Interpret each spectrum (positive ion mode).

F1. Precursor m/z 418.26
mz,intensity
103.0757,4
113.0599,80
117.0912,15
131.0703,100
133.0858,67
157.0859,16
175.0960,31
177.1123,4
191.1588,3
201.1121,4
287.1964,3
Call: By mass alone: 157.0859 C8H13O3+, 133.0858 C6H13O3+, 131.0703 C6H11O3+, 117.0912 C6H13O2+, 113.0599 C6H9O2+. Often a marker: 133.0858 (polyethylene glycol unit); isomers are possible. Observed at 2.2 min.

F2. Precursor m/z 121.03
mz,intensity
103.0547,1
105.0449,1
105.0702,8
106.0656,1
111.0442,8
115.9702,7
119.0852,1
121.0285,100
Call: No confident match or formula. Observed at 3.0 min.

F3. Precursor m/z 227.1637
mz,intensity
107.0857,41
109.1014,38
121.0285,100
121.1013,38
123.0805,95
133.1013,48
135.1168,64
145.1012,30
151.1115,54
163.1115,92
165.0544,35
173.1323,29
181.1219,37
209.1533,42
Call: By mass alone: 151.1115 C10H15O+, 135.1168 C10H15+, 123.0805 C8H11O+, 109.1014 C8H13+, 107.0857 C8H11+. Observed at 2.9 min.

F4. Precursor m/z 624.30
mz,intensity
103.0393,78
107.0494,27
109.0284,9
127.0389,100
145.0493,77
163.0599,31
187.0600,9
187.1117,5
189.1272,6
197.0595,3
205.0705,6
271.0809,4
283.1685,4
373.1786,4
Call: By mass alone: 127.0389 C6H7O3+, 109.0284 C6H5O2+, 107.0494 C7H7O+, 103.0393 C4H7O3+. Observed at 3.5 min.

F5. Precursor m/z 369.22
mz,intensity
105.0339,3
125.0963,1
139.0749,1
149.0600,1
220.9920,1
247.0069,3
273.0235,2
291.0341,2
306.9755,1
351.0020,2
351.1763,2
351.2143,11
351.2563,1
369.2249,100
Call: By mass alone: 125.0963 C8H13O+. Observed at 2.6 min.

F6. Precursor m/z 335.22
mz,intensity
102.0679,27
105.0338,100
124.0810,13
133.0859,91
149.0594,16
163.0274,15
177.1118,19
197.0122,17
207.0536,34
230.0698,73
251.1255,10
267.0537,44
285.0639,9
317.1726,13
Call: By mass alone: 133.0859 C6H13O3+. Often a marker: 133.0859 (polyethylene glycol unit); isomers are possible. Observed at 2.8 min.

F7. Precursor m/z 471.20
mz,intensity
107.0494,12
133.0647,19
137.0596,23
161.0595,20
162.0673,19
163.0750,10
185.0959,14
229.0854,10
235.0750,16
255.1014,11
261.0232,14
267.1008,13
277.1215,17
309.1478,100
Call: By mass alone: 107.0494 C7H7O+. Observed at 3.6 min.

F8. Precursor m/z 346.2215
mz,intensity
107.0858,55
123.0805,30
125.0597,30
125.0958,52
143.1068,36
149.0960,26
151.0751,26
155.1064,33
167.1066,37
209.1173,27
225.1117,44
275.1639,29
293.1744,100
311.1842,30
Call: By mass alone: 155.1064 C9H15O2+, 149.0960 C10H13O+, 143.1068 C8H15O2+, 125.0958 C8H13O+, 125.0597 C7H9O2+, 123.0805 C8H11O+, 107.0858 C8H11+. Observed at 2.9 min.

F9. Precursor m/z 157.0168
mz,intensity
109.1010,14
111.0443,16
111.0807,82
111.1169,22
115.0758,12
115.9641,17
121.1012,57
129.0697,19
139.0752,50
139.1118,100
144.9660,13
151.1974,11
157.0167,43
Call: Not annotated. Observed at 2.2 min.

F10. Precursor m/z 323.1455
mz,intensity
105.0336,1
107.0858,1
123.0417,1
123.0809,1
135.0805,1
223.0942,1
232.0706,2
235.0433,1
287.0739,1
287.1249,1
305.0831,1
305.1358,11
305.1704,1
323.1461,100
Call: By mass alone: 123.0809 C8H11O+. Observed at 2.2 min.

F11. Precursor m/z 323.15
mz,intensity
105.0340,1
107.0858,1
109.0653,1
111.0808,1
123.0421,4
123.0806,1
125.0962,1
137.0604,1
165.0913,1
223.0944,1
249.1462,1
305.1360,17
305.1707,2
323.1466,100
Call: By mass alone: 123.0806 C8H11O+, 111.0808 C7H11O+. Observed at 2.4 min.

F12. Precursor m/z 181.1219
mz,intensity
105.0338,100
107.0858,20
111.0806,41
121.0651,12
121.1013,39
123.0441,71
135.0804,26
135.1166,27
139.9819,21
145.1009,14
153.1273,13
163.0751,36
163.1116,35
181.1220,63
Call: By mass alone: 163.1116 C11H15O+, 153.1273 C10H17O+, 135.1166 C10H15+, 135.0804 C9H11O+, 123.0441 C7H7O2+, 121.0651 C8H9O+, 111.0806 C7H11O+, 107.0858 C8H11+. Observed at 3.0 min.

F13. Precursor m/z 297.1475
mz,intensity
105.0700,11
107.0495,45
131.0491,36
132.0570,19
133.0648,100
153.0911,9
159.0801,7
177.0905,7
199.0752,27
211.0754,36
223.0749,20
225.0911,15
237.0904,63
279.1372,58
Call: By mass alone: 107.0495 C7H7O+, 105.0700 C8H9+. Observed at 2.6 min.

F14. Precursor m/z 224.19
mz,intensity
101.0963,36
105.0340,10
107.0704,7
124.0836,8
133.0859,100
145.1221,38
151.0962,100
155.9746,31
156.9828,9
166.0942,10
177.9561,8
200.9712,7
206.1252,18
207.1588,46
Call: Unassigned. Observed at 2.7 min.

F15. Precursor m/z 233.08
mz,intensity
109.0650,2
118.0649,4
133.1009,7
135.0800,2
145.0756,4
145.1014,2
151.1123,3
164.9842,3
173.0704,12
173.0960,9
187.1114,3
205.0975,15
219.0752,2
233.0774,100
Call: By mass alone: 145.1014 C11H13+, 133.1009 C10H13+, 109.0650 C7H9O+. Observed at 2.2 min.

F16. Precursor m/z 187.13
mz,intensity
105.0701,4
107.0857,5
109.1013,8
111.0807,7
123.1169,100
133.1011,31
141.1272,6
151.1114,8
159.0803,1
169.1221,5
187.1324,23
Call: By mass alone: 111.0807 C7H11O+. Observed at 3.1 min.

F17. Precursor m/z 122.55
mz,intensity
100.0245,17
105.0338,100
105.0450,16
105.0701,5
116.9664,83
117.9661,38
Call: Not annotated. Observed at 2.5 min.

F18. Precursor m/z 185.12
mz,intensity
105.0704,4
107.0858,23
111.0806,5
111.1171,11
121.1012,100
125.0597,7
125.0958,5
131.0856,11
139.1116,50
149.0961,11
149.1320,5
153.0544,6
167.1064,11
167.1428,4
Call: By mass alone: 131.0856 C10H11+. Observed at 3.1 min.

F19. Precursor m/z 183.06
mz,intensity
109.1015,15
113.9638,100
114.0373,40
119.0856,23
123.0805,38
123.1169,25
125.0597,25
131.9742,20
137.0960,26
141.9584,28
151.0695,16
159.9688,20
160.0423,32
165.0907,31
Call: By mass alone: 123.0805 C8H11O+. Observed at 2.3 min.

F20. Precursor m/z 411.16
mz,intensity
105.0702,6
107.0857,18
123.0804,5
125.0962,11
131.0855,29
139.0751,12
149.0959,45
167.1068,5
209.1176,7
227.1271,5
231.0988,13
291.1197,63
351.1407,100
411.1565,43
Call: By mass alone: 149.0959 C10H13O+, 131.0855 C10H11+, 125.0962 C8H13O+, 123.0804 C8H11O+, 107.0857 C8H11+, 105.0702 C8H9+. Observed at 3.5 min.

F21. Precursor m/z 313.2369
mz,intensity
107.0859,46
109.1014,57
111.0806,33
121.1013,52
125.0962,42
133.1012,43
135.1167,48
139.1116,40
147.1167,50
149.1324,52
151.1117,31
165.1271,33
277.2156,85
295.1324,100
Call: By mass alone: 165.1271 C11H17O+, 151.1117 C10H15O+, 149.1324 C11H17+, 139.1116 C9H15O+, 135.1167 C10H15+, 125.0962 C8H13O+, 111.0806 C7H11O+, 109.1014 C8H13+, 107.0859 C8H11+. Observed at 3.7 min.

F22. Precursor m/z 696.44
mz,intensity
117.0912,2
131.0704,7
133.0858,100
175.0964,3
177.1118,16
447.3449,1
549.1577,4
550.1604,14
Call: By mass alone: 133.0858 C6H13O3+, 131.0704 C6H11O3+. Often a marker: 133.0858 (polyethylene glycol unit); isomers are possible. Observed at 2.8 min.

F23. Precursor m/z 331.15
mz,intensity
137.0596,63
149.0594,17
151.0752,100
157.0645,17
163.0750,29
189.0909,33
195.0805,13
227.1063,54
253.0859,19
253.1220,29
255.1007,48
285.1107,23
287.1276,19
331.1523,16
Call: No confident match or formula. Observed at 2.6 min.

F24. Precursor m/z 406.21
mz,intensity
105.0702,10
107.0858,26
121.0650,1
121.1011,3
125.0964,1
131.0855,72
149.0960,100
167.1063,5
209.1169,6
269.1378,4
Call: By mass alone: 149.0960 C10H13O+, 131.0855 C10H11+, 107.0858 C8H11+, 105.0702 C8H9+. Observed at 3.5 min.

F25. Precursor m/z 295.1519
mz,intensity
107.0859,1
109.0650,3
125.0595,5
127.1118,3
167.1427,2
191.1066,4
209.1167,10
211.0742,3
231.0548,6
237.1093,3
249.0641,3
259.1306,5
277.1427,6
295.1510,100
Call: By mass alone: 127.1118 C8H15O+, 125.0595 C7H9O2+, 109.0650 C7H9O+, 107.0859 C8H11+. Observed at 2.2 min.

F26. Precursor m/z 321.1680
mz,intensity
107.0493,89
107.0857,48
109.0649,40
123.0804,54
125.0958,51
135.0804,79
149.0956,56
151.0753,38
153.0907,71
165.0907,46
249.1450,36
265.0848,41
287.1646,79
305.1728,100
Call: By mass alone: 135.0804 C9H11O+, 125.0958 C8H13O+, 123.0804 C8H11O+, 109.0649 C7H9O+, 107.0857 C8H11+, 107.0493 C7H7O+. Observed at 3.3 min.

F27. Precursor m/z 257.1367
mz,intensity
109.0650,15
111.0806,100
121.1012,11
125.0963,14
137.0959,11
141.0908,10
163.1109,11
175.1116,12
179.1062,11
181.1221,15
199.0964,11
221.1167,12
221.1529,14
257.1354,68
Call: By mass alone: 141.0908 C8H13O2+, 137.0959 C9H13O+, 125.0963 C8H13O+, 111.0806 C7H11O+, 109.0650 C7H9O+. Observed at 2.1 min.

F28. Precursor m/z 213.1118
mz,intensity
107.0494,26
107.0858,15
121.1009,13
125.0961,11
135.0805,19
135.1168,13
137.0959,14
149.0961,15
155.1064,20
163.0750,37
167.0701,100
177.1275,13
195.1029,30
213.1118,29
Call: By mass alone: 155.1064 C9H15O2+, 149.0961 C10H13O+, 137.0959 C9H13O+, 135.1168 C10H15+, 135.0805 C9H11O+, 125.0961 C8H13O+, 107.0858 C8H11+, 107.0494 C7H7O+. Observed at 2.1 min.

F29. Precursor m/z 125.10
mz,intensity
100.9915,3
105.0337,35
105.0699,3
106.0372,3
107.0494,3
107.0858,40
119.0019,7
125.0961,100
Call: Not annotated. Observed at 2.8 min.

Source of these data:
Listed for the study as a whole: Homo sapiens, Felis catus
MS platform: qExactive
Run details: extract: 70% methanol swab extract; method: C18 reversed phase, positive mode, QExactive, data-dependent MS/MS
Title: Fermentation Festival Samples GNPS
Tags: Fermentation
